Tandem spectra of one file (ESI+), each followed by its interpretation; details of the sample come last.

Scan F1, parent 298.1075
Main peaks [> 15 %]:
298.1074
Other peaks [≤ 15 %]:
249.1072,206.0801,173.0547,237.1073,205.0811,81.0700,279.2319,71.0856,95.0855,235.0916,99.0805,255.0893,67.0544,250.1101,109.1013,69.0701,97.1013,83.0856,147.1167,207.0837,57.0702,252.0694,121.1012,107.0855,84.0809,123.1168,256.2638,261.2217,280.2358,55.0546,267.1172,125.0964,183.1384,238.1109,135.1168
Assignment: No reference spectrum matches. Formula: undetermined. Fragments with one fitting formula: 125.0964 C8H13O+, 107.0855 C8H11+, 99.0805 C6H11O+, 97.1013 C7H13+, 95.0855 C7H11+, 84.0809 C5H10N+, 83.0856 C6H11+, 81.0700 C6H9+, 71.0856 C5H11+, 69.0701 C5H9+, 67.0544 C5H7+, 57.0702 C4H9+, 55.0546 C4H7+. Elutes at 2.2 min.

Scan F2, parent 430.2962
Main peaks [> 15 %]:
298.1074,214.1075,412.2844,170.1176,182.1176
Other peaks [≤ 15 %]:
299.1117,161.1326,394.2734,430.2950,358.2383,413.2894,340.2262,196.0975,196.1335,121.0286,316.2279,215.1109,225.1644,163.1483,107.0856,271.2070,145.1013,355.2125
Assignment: Likely CCC(C)c1c(O)c(C(=O)C2C3C(C)CC(C)CC3C=CC2C2(C)OC2C)c(O)n1C (C26H39NO4, [M+H]+). (p = 0.70). Elutes at 2.3 min.
Chance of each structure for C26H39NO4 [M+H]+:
- CCC(C)c1c(O)c(C(=O)C2C3C(C)CC(C)CC3C=CC2C2(C)OC2C)c(O)n1C 0.70
- C=C(C(C)O)C1C=CC2CC(C)CC(C)C2C1C(O)=C1C(=O)C(C(C)CC)N(C)C1=O 0.08
- CC1=CC2CC(C)CC(C)C2C(C(=O)C2=C(O)C(C(C)C)N(C)C2=O)C1C1(C)OC1C 0.03
- other 0.19
Assigned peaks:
- 430.2950 = precursor
- 412.2844 = C26H38NO3+
- 394.2734 = C26H36NO2+
- 358.2383 = C22H32NO3+ from *C1C=CC2CC(C)CC(C)C2C1C(=O)c1c(O)c(C(C)CC)n(C)c1O
- 340.2262 = C22H30NO2+
- 316.2279 = C20H30NO2+
- 214.1075 = C10H16NO4+
- 196.1335 = C11H18NO2+
- 196.0975 = C10H14NO3+ from *C(=O)c1c(O)c(C(C)CC)n(C)c1O
- 182.1176 = C10H16NO2+
- 170.1176 = C9H16NO2+ from *c1c(O)c(C(C)CC)n(C)c1O
- 161.1326 = C12H17+
- 121.0286 = C7H5O2+

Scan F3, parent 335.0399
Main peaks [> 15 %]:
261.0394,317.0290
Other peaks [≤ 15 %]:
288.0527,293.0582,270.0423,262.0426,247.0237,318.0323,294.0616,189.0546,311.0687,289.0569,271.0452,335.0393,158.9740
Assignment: Ion C15H11O9+, likely [M+H]+ of C15H10O9; structure open. (p = 0.74). Elutes at 2.3 min.
Assigned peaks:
- 335.0393 = precursor
- 317.0290 = C15H9O8+
- 261.0394 = C13H9O6+
- 247.0237 = C12H7O6+

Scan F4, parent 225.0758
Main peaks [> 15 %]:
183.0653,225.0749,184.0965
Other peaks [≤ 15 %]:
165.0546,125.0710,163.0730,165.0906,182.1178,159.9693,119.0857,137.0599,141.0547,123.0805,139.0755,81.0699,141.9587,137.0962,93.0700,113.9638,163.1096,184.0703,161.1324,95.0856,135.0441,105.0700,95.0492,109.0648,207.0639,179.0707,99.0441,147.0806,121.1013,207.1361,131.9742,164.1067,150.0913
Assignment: Ion C11H13O5+, likely [M+H]+ of C11H12O5; structure open. (p = 0.84). Elutes at 2.4 min.
Assigned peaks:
- 225.0749 = precursor
- 183.0653 = C9H11O4+
- 165.0546 = C9H9O3+
- 141.0547 = C7H9O3+
- 139.0755 = C8H11O2+
- 137.0962 = C9H13O+
- 137.0599 = C8H9O2+
- 135.0441 = C8H7O2+
- 123.0805 = C8H11O+
- 119.0857 = C9H11+
- 109.0648 = C7H9O+
- 105.0700 = C8H9+
- 95.0856 = C7H11+
- 95.0492 = C6H7O+
- 93.0700 = C7H9+
- 81.0699 = C6H9+

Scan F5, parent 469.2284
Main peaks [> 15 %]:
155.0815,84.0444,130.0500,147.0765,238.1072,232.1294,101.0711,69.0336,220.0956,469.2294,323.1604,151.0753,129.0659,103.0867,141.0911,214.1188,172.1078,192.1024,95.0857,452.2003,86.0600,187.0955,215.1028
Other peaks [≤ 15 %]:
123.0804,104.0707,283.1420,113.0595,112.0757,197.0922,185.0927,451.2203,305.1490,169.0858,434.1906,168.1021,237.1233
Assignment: Ion C21H33N4O8+, likely [M+H]+ of C21H32N4O8; structure open. (p = 0.82). Elutes at 2.5 min.
Assigned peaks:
- 469.2294 = precursor
- 451.2203 = C21H31N4O7+
- 434.1906 = C21H28N3O7+
- 323.1604 = C16H23N2O5+
- 305.1490 = C16H21N2O4+
- 283.1420 = C14H21NO5+•
- 238.1072 = C12H16NO4+
- 237.1233 = C12H17N2O3+
- 232.1294 = C9H18N3O4+
- 220.0956 = C10H12N4O2+•
- 215.1028 = C9H15N2O4+
- 214.1188 = C9H16N3O3+
- 197.0922 = C9H13N2O3+
- 192.1024 = C11H14NO2+
- 185.0927 = C8H13N2O3+
- 172.1078 = C7H14N3O2+
- 169.0858 = C9H13O3+
- 168.1021 = C9H14NO2+
- 155.0815 = C7H11N2O2+
- 151.0753 = C9H11O2+
- 147.0765 = C5H11N2O3+
- 141.0911 = C8H13O2+
- 130.0500 = C5H8NO3+
- 129.0659 = C5H9N2O2+
- 123.0804 = C8H11O+
- 113.0595 = C6H9O2+
- 112.0757 = C6H10NO+
- 104.0707 = C4H10NO2+
- 103.0867 = C4H11N2O+
- 101.0711 = C4H9N2O+
- 95.0857 = C7H11+
- 86.0600 = C4H8NO+
- 84.0444 = C4H6NO+
- 69.0336 = C4H5O+

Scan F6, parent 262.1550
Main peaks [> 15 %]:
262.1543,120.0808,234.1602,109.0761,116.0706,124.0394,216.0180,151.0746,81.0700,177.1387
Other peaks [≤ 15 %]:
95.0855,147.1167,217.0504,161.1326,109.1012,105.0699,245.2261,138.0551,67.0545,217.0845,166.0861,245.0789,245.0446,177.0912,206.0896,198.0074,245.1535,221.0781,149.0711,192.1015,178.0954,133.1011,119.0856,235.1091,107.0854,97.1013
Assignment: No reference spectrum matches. Candidate ion formulas, none certain: C14H20N3O2+ (score 0.44, explains 86%). Precursor loses CO to 234.1602. Fragments with one fitting formula: 161.1326 C12H17+, 147.1167 C11H15+, 138.0551 C7H8NO2+, 133.1011 C10H13+, 124.0394 C6H6NO2+, 120.0808 C8H10N+, 119.0856 C9H11+, 116.0706 C5H10NO2+, 109.1012 C8H13+, 109.0761 C6H9N2+, 107.0854 C8H11+, 105.0699 C8H9+, 97.1013 C7H13+, 95.0855 C7H11+, 81.0700 C6H9+, 67.0545 C5H7+. Elutes at 2.5 min.

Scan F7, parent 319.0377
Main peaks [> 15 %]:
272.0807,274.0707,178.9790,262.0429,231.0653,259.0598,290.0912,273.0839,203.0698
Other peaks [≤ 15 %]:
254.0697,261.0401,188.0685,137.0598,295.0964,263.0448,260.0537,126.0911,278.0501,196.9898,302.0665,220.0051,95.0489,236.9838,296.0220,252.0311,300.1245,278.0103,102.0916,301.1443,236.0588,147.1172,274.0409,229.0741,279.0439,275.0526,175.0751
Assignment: Likely metal adduct ion. (p = 0.54). Elutes at 2.5 min.

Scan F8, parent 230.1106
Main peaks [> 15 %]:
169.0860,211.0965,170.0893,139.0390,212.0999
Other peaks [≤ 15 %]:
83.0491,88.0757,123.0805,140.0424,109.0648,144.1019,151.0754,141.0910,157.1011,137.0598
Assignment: Ion C11H17O5+, likely [M+H]+ of C11H16O5; structure open. Class: Pyrans. What was isolated is the M+1 isotope of that ion. (p = 0.93). Elutes at 2.6 min.

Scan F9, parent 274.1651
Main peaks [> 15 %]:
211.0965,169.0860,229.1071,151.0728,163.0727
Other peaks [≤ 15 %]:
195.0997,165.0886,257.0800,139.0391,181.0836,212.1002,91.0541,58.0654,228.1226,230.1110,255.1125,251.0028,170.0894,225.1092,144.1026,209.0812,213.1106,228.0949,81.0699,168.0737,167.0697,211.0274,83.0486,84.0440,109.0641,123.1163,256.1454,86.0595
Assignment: Best ion formula, uncertain: C13H24NO5+. (p = 0.59). Elutes at 2.6 min.
Assigned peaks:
- 229.1071 = C11H17O5+
- 228.1226 = C11H18NO4+
- 211.0965 = C11H15O4+
- 169.0860 = C9H13O3+
- 139.0391 = C7H7O3+
- 91.0541 = C7H7+
- 58.0654 = C3H8N+

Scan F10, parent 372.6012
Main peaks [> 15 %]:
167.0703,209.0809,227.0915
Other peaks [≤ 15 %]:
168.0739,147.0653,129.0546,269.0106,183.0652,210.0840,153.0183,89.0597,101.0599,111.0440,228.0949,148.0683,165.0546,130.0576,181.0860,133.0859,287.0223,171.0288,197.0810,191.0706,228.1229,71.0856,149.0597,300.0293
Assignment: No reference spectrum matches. Formula: undetermined. Fragments with one fitting formula: 147.0653 C6H11O4+, 129.0546 C6H9O3+, 111.0440 C6H7O2+, 101.0599 C5H9O2+, 89.0597 C4H9O2+. Elutes at 2.7 min.

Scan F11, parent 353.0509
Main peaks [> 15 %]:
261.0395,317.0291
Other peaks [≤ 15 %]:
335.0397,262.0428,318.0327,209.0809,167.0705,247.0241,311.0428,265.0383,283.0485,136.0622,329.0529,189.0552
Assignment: Best ion formula, uncertain: C15H13O10+. (p = 0.62). Elutes at 2.7 min.
Assigned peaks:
- 335.0397 = C15H11O9+
- 317.0291 = C15H9O8+
- 261.0395 = C13H9O6+
- 247.0241 = C12H7O6+

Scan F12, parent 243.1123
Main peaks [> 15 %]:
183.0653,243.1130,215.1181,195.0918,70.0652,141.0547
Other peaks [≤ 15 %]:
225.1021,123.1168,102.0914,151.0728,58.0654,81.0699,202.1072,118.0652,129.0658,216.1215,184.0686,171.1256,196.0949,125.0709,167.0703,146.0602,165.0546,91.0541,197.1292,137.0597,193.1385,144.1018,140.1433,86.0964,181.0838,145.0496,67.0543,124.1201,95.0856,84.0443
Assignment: Best ion formula, uncertain: C14H15N2O2+. (p = 0.86). Elutes at 2.7 min.
Assigned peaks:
- 243.1130 = precursor
- 225.1021 = C14H13N2O+
- 215.1181 = C13H15N2O+
- 195.0918 = C13H11N2+
- 146.0602 = C9H8NO+
- 129.0658 = C5H9N2O2+
- 125.0709 = C6H9N2O+
- 118.0652 = C8H8N+
- 81.0699 = C6H9+
- 70.0652 = C4H8N+
- 58.0654 = C3H8N+

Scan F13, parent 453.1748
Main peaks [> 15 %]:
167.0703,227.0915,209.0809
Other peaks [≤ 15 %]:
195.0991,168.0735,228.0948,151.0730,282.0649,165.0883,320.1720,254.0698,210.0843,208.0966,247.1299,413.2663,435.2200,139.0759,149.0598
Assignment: Best ion formula, uncertain: C22H29O10+. (p = 0.78). Elutes at 2.7 min.
Assigned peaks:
- 227.0915 = C11H15O5+
- 209.0809 = C11H13O4+
- 167.0703 = C9H11O3+

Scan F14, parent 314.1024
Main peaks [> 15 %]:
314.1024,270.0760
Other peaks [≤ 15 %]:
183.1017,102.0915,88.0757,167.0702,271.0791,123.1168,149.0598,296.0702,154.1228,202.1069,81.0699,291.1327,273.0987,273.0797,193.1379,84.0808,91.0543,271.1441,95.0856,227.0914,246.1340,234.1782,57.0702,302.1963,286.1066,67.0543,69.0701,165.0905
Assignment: Best ion formula, uncertain: C17H16NO5+. (p = 0.57). Elutes at 2.8 min.
Assigned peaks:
- 314.1024 = precursor
- 270.0760 = C15H12NO4+
- 167.0702 = C9H11O3+
- 149.0598 = C9H9O2+
- 81.0699 = C6H9+

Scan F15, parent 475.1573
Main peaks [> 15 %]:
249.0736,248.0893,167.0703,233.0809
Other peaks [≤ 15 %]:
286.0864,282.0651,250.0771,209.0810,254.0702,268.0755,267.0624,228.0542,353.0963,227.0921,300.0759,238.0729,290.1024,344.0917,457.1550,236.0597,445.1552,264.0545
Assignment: Best ion formula, uncertain: C22H28NaO10+. (p = 0.83). Elutes at 2.8 min.
Assigned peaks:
- 267.0624 = C14H12NaO4+
- 249.0736 = C11H14NaO5+
- 233.0809 = C13H13O4+
- 227.0921 = C11H15O5+
- 209.0810 = C11H13O4+
- 167.0703 = C9H11O3+

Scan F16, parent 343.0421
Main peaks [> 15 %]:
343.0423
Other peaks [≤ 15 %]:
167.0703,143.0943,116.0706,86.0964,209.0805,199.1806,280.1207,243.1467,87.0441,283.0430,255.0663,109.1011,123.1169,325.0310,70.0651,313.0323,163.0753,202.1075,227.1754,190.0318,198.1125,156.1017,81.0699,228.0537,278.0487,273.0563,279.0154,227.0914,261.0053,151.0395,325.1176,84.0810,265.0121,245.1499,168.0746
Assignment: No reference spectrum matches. Candidate ion formulas, none certain: C13H15N2O5S2+ (score 0.34, explains 74%). Precursor loses H2O to 325.0310, CH2O to 313.0323. Fragments with one fitting formula: 123.1169 C9H15+, 116.0706 C5H10NO2+, 109.1011 C8H13+, 87.0441 C4H7O2+, 86.0964 C5H12N+, 81.0699 C6H9+, 70.0651 C4H8N+. Elutes at 2.8 min.

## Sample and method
Sample origin: Alternaria
Mass spectrometer: Q Exactive
Preparation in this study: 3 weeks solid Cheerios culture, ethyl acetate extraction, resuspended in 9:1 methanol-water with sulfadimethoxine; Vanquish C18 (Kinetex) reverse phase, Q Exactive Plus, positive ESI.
Extract: ethyl acetate
Method: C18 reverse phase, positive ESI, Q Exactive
Time: 3 weeks
Material: fungal culture extract
Title: Chemical and Genetic Fungal Diversity
MassIVE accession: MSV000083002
